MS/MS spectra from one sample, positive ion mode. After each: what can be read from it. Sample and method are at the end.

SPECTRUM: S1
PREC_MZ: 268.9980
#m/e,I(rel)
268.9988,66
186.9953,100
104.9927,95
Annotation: Likely salt cluster ion: C6H9O6Na4+. RT = 0.4 min

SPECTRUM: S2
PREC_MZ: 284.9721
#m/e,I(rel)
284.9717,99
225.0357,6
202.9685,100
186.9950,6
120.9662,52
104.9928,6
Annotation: Likely inorganic or metal-containing ion. RT = 0.4 min

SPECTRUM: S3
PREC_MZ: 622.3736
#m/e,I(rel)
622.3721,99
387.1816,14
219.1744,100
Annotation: Ranked ion formulas (unconfirmed): C37H52NO7+ 0.30. RT = 0.5 min

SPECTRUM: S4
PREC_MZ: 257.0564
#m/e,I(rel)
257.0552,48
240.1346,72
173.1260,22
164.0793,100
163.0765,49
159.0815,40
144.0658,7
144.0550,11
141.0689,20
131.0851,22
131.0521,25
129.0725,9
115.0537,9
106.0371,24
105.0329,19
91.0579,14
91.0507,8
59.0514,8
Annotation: Fragments with one fitting formula: 144.0550 C8H6N3+, 131.0851 C10H11+, 115.0537 C9H7+. RT = 0.4 min

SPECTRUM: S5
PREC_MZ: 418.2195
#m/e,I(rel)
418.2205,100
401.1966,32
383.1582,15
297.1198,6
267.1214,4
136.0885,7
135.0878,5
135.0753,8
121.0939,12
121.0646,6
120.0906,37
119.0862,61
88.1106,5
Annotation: Fragments with one fitting formula: 119.0862 C9H11+. Ranked ion formulas (unconfirmed): C21H33NNaO6+ 0.12. RT = 0.5 min

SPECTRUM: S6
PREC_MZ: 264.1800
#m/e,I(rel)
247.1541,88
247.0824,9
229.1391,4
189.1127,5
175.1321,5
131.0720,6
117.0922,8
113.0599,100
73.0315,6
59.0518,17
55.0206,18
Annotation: Ion C12H26NO5+, likely [M+NH4]+ of C12H22O5; structure open. RT = 0.5 min.
Assigned peaks: 247.1541 C12H23O5+ (loss of NH3) | 189.1127 C9H17O4+ (loss of C3H9NO) | 175.1321 C9H19O3+ (loss of C3H7NO2) | 117.0922 C6H13O2+ | 113.0599 C6H9O2+

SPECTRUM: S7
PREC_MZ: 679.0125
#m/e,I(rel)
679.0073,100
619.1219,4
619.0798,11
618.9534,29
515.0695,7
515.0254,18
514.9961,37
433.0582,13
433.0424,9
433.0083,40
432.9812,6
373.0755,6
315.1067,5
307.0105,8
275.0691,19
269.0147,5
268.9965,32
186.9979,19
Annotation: Likely salt cluster ion: C16H24O16Na9+. A better scan would help confirm this. RT = 0.4 min

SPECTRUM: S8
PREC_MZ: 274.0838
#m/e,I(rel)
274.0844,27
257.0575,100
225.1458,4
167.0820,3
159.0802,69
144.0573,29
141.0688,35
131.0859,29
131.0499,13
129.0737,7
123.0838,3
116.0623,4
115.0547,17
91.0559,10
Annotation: Ion formula probably C11H17NO5P+. RT = 0.5 min.
Assigned peaks: 274.0844 precursor | 257.0575 C11H14O5P+ (loss of NH3) | 131.0859 C10H11+ | 131.0499 C9H7O+ | 115.0547 C9H7+

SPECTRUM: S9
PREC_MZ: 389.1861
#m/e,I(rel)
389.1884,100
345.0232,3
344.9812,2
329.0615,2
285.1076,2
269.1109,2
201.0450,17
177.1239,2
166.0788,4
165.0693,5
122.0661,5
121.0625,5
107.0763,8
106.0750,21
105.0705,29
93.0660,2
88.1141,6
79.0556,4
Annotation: Ion formula probably C22H27O6+. The selected precursor is its M+2 isotope peak. RT = 0.5 min

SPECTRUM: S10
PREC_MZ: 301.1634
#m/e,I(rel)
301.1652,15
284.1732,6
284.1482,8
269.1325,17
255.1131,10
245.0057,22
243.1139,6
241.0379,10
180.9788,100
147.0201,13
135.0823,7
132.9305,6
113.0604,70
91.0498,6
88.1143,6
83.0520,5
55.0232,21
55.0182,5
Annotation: Fragments with one fitting formula: 113.0604 C6H9O2+, 55.0182 C3H3O+. RT = 0.6 min

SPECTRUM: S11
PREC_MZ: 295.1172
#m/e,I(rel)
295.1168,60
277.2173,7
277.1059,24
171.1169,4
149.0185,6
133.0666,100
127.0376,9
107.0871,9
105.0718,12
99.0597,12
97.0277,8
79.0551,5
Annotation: Ion formula probably C15H19O6+. Another ion of the same compound would help confirm this. Some main peaks are unassigned, so the spectrum may be mixed. RT = 0.6 min

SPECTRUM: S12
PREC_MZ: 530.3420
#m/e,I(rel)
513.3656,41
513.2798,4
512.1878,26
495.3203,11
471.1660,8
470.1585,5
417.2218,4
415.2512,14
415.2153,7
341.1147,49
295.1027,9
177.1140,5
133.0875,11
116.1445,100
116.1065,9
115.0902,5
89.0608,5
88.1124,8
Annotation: Fragments with one fitting formula: 116.1445 C7H18N+, 88.1124 C5H14N+. RT = 0.6 min

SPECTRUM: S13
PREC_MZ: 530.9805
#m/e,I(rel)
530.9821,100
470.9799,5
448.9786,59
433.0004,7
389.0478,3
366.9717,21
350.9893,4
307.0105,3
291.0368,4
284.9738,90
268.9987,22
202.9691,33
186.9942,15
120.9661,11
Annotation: Likely inorganic or metal-containing ion. RT = 0.4 min

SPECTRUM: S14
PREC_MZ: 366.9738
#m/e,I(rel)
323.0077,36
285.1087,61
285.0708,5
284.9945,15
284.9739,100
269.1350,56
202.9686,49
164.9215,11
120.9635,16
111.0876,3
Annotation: Likely inorganic or metal-containing ion. A better scan would help confirm this. RT = 0.4 min

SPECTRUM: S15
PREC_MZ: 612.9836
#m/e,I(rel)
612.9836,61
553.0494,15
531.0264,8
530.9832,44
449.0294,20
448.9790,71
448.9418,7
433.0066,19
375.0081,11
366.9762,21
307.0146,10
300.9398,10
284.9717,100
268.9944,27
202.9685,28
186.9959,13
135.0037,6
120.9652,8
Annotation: Likely inorganic or metal-containing ion. RT = 0.4 min

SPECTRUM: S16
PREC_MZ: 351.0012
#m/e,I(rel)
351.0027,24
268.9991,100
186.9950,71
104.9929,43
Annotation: Likely salt cluster ion: C8H12O8Na5+. RT = 0.4 min

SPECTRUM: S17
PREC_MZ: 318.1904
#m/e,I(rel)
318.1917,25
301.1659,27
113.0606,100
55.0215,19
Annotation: Mass differences fit NH3 to 301.1659. Ranked ion formulas (unconfirmed): C15H28NO6+ 0.89. Under C15H28NO6+: fragments: 301.1659 C15H25O6+, 113.0606 C6H9O2+. RT = 0.6 min

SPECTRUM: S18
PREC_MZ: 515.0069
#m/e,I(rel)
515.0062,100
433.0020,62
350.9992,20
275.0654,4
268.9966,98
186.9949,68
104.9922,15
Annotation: Likely salt cluster ion: C12H18O12Na7+. RT = 0.4 min

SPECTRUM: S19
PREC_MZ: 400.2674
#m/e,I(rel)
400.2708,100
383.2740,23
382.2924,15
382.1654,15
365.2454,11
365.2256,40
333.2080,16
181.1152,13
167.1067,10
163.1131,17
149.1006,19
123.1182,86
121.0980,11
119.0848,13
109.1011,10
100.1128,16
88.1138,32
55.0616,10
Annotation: Fragments with one fitting formula: 119.0848 C9H11+, 109.1011 C8H13+, 100.1128 C6H14N+. RT = 0.5 min

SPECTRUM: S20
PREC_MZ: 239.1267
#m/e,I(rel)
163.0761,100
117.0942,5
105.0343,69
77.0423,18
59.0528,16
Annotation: Ion C13H19O4+, likely [M+H]+ of C13H18O4; structure open. Class: Benzene and substituted derivatives. A better scan would help confirm this. RT = 0.5 min.
Ranked candidates for C13H18O4 [M+H]+: 1-(2-hydroxypropoxy)propan-2-yl benzoate, CC(O)COCC(C)OC(=O)c1ccccc1 (0.14) | 1-(1-hydroxypropan-2-yloxy)propan-2-yl benzoate, CC(CO)OCC(C)OC(=O)c1ccccc1 (0.04) | none of these (0.82)
Assigned peaks: 163.0761 C10H11O2+ (loss of C3H8O2) | 105.0343 C7H5O+

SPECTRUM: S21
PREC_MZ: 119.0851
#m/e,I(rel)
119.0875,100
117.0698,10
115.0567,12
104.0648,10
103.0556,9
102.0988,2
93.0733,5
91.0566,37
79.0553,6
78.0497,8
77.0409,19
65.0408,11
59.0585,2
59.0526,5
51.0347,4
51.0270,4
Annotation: Fragments with one fitting formula: 117.0698 C9H9+, 79.0553 C6H7+. RT = 0.6 min

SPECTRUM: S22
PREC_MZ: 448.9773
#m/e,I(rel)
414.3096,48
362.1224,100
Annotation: Likely inorganic or metal-containing ion. A better scan would help confirm this. RT = 0.4 min

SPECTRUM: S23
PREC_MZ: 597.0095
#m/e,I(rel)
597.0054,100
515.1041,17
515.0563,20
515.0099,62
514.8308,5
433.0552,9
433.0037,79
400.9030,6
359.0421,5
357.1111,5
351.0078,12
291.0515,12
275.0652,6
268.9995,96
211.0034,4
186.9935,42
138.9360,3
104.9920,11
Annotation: Likely salt cluster ion: C14H21O14Na8+. RT = 0.4 min

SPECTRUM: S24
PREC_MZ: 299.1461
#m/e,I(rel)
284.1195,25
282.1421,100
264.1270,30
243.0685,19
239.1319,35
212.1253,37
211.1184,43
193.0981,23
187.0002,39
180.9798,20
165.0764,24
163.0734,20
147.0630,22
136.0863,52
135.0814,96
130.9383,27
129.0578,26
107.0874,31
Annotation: Fragments with one fitting formula: 136.0863 C7H10N3+, 135.0814 C9H11O+. RT = 0.5 min

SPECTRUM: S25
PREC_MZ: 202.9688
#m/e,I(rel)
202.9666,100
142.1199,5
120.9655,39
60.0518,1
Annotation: Likely salt cluster ion: C2H6O6PNa2+. A better scan would help confirm this. RT = 0.4 min

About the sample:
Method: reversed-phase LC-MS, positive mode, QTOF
Run type: pooled QC
Project: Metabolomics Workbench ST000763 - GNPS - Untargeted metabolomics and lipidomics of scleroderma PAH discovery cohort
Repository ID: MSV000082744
